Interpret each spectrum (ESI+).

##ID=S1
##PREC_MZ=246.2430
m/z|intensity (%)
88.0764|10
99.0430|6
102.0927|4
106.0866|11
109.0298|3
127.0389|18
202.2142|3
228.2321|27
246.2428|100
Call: Mass differences fit H2O to 228.2321. Composition C14H32NO2+; not identified further. A better scan would help confirm this. Confidence 0.98. RT 5.1 min.

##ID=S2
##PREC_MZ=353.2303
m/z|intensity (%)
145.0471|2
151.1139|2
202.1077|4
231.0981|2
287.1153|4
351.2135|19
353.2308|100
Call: Best ion formula, uncertain: C18H34NaO5+. RT 5.2 min.

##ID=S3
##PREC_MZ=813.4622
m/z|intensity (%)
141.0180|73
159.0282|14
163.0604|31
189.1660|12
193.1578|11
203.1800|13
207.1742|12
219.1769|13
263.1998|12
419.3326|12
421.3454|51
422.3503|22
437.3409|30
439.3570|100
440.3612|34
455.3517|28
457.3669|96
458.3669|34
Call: [M+H]+ of C42H68O15; a weak lead is Kudzusaponin SA1, CC1(C)CC2C3=CCC4C5(C)CCC(OC6OC(C(=O)O)C(O)C(O)C6OC6OC(CO)C(O)C(O)C6O)C(C)(CO)C5CCC4(C)C3(C)CCC2(C)C(O)C1O or something close to it. Confidence 0.52. RT 5.3 min.
Candidates for C42H68O15 [M+H]+, with the chance of each: Kudzusaponin SA1, CC1(C)CC2C3=CCC4C5(C)CCC(OC6OC(C(=O)O)C(O)C(O)C6OC6OC(CO)C(O)C(O)C6O)C(C)(CO)C5CCC4(C)C3(C)CCC2(C)C(O)C1O: 35% | CC1(CO)CCC2(CO)C(O)CC3(C)C(=CCC4C5(C)CCC(OC6OC(C(=O)O)C(O)C(OC7OC(CO)C(O)C(O)C7O)C6O)C(C)(C)C5CCC43C)C2C1: 4% | CC1(CO)CC(O)C2(C)CCC3(C)C(=CCC4C5(C)CCC(OC6OC(C(=O)O)C(O)C(O)C6OC6OC(CO)C(O)C(O)C6O)C(C)(CO)C5CCC43C)C2C1: 4% | none of these: 57%

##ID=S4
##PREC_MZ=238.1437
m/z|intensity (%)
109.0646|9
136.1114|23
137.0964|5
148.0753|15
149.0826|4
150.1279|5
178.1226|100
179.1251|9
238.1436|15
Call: Mass differences fit C2H4O2 to 178.1226. Likely formula C13H19NO3 ([M+H]+, ion C13H20NO3+). Confidence 0.86. RT 5.4 min.

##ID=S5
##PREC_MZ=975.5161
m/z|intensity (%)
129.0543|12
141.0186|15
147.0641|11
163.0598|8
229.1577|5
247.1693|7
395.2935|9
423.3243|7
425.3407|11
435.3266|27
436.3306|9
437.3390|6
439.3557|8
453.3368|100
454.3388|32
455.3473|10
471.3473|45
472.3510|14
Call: Likely formula C48H78O20 ([M+H]+, ion C48H79O20+). Confidence 0.85. RT 5.4 min.

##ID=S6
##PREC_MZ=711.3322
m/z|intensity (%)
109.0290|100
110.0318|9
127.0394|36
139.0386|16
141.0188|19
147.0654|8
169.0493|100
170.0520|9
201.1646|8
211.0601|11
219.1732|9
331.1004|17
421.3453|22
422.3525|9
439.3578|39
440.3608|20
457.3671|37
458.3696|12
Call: Low-mass fragments fit 147.0654 C6H11O4+, 141.0188 C6H5O4+, 127.0394 C6H7O3+, 109.0290 C6H5O2+. RT 5.4 min.

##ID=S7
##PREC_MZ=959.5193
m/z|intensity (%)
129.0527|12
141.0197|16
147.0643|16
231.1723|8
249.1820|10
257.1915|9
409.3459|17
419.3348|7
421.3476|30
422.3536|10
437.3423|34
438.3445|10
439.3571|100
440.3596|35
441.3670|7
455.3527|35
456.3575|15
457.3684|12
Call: Likely formula C48H78O19 ([M+H]+, ion C48H79O19+). A better scan would help confirm this. Confidence 0.86. RT 5.5 min.
Candidates for C48H78O19 [M+H]+, with the chance of each: CC1OC(OC2C(OC3C(OC4CCC5(C)C(CCC6(C)C5CC=C5C7CC(C)(CO)CC(O)C7(C)CCC56C)C4(C)CO)OC(C(=O)O)C(O)C3O)OC(CO)C(O)C2O)C(O)C(O)C1O: 12% | soyasaponin A3, CC1OC(OC2C(OC3C(OC4CCC5(C)C(CCC6(C)C5CC=C5C7CC(C)(C)C(O)C(O)C7(C)CCC56C)C4(C)CO)OC(C(=O)O)C(O)C3O)OC(CO)C(O)C2O)C(O)C(O)C1O: 7% | none of these: 81%

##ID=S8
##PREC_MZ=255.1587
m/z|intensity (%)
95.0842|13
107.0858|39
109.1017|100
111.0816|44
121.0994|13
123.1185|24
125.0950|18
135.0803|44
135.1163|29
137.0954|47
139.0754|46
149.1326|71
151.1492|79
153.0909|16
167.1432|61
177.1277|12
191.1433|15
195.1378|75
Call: Mass differences fit C2H4O2 to 195.1378, CH2O2 + H2O to 191.1433, C6H10O4 to 109.1017. Likely formula C14H22O4 ([M+H]+, ion C14H23O4+). Confidence 0.89. RT 5.5 min.

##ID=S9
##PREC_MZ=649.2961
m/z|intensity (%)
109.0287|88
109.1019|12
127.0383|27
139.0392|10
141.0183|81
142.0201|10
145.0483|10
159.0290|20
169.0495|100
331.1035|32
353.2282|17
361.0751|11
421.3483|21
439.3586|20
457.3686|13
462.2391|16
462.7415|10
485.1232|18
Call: Low-mass fragments fit 159.0290 C6H7O5+, 141.0183 C6H5O4+, 139.0392 C7H7O3+, 109.1019 C8H13+, 109.0287 C6H5O2+. RT 5.5 min.

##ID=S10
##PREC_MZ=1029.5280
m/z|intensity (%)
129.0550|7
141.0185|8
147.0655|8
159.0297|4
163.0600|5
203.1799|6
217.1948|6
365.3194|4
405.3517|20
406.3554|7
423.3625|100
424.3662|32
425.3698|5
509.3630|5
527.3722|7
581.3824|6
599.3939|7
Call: [M+H]+ of C51H80O21; probably Pisumsaponin I, CC1OC(OC2C(OC3C(OC4CCC5(C)C(CCC6(C)C5CC=C5C7CC(C)(C)CC(OC(=O)CC(=O)O)C7(C)CCC56C)C4(C)CO)OC(C(=O)O)C(O)C3O)OC(CO)C(O)C2O)C(O)C(O)C1O or a near isomer. Confidence 0.80. RT 5.6 min.
Candidates for C51H80O21 [M+H]+, with the chance of each: Pisumsaponin I, CC1OC(OC2C(OC3C(OC4CCC5(C)C(CCC6(C)C5CC=C5C7CC(C)(C)CC(OC(=O)CC(=O)O)C7(C)CCC56C)C4(C)CO)OC(C(=O)O)C(O)C3O)OC(CO)C(O)C2O)C(O)C(O)C1O: 8% | 3-(4'O-Malonyl)Rha(1-2)Gal(1-2)GluA-Soyasaponenol B( NMR), CC1OC(OC2C(OC3C(OC4CCC5(C)C(CCC6(C)C5CC=C5C7CC(C)(C)CC(O)C7(C)CCC56C)C4(C)CO)OC(C(=O)O)C(O)C3O)OC(CO)C(O)C2O)C(O)C(O)C1OC(=O)CC(=O)O: 6% | none of these: 86%

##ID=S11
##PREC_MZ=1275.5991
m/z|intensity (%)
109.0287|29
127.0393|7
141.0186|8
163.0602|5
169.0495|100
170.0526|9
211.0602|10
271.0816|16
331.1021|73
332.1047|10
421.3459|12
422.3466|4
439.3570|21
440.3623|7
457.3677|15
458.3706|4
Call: [M+H]+ of C61H94O28; probably Soyasaponin Af, CC(=O)OCC1OC(OC2C(O)COC(OC3C(O)C(C)(C)CC4C5=CCC6C7(C)CCC(OC8OC(C(=O)O)C(O)C(O)C8OC8OC(CO)C(O)C(O)C8O)C(C)(CO)C7CCC6(C)C5(C)CCC43C)C2O)C(OC(C)=O)C(OC(C)=O)C1OC(C)=O or a near isomer. Confidence 0.78. RT 5.6 min.
Candidates for C61H94O28 [M+H]+, with the chance of each: Soyasaponin Af, CC(=O)OCC1OC(OC2C(O)COC(OC3C(O)C(C)(C)CC4C5=CCC6C7(C)CCC(OC8OC(C(=O)O)C(O)C(O)C8OC8OC(CO)C(O)C(O)C8O)C(C)(CO)C7CCC6(C)C5(C)CCC43C)C2O)C(OC(C)=O)C(OC(C)=O)C1OC(C)=O: 78% | none of these: 22%

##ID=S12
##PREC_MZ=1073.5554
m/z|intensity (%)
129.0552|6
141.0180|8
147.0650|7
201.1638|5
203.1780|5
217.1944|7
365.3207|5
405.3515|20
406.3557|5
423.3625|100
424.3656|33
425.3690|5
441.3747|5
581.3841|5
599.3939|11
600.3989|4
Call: Likely formula C53H84O22 ([M+H]+, ion C53H85O22+). Confidence 0.82. RT 5.7 min.

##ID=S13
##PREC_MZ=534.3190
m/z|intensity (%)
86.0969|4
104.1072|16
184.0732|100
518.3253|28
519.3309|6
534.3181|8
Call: Tentatively the lipid PC 18:2 (C26H48NO8P, [M+H]+). Confidence 0.63. RT 5.8 min.

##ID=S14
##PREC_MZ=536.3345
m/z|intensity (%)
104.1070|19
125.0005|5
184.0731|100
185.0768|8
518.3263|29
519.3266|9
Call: Likely formula C26H50NO8P ([M+H]+, ion C26H51NO8P+). Confidence 0.80. RT 5.8 min.

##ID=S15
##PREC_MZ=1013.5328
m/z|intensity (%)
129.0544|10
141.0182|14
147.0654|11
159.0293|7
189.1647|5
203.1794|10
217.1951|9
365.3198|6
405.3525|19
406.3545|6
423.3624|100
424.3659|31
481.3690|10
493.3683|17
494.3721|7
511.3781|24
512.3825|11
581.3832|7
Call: Likely formula C51H80O20 ([M+H]+, ion C51H81O20+). Confidence 0.80. RT 5.8 min.
Candidates for C51H80O20 [M+H]+, with the chance of each: CC1OC(OC2C(OC3C(OC4CCC5(C)C(CCC6(C)C5CC=C5C7CC(C)(C)CC(OC=CC(=O)O)C7(C)CCC56C)C4(C)CO)OC(C(=O)O)C(O)C3O)OC(CO)C(O)C2O)C(O)C(O)C1O: 45% | none of these: 55%

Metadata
Source given for the study: food metagenome
MS platform: maXis
Sample metadata: method: C18 reverse phase, positive ESI, maXis Impact HD; extract: ethanol-water; material: beverage
Project: GFOP - Food - Plate1-26;28
